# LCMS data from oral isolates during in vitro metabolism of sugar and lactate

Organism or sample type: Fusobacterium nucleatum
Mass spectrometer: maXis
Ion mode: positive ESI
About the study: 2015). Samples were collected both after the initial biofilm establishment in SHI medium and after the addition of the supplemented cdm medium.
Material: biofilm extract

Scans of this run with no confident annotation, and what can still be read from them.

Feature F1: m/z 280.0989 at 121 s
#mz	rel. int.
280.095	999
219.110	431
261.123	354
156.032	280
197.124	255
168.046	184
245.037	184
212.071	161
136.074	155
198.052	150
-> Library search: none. Formula: undetermined.

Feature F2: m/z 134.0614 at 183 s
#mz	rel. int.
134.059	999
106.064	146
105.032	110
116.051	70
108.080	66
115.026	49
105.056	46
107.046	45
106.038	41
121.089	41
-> Tentative composition C8H8NO+. The call may need more than this one scan. Confidence 0.55.
Peak formulas, by exact mass: 134.059 = C8H8NO+ precursor; 106.064 = C7H8N+ loss of CO; 105.032 = C7H5O+ loss of CH3N

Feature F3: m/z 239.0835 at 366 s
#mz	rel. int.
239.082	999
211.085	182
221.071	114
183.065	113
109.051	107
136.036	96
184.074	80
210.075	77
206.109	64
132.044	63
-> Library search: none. Formula: undetermined. Losses from the precursor: H2O to 221.071.

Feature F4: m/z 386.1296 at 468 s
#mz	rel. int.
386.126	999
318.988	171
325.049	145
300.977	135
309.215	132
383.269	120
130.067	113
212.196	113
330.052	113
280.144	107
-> The ion is C24H17N3NaO+. This ion alone may not settle the call. Some main peaks are unassigned, so the spectrum may be mixed.

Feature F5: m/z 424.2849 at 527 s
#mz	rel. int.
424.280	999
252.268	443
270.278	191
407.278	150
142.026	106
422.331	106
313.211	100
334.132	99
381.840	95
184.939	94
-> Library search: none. Tentative formulas, best first: C20H43NO6P+ (54% of fragment height).

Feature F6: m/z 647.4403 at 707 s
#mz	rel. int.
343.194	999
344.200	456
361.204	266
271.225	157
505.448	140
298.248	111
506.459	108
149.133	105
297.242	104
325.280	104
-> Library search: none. Formula: undetermined. By mass alone: 149.133 C11H17+.

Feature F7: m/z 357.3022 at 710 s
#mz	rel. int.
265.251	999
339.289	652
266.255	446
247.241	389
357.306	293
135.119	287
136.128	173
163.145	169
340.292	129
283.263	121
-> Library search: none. Formula: undetermined. Losses from the precursor: H2O to 339.289.

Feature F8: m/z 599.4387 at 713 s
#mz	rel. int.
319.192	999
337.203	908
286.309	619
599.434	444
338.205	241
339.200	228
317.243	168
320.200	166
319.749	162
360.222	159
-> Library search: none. Formula: undetermined.
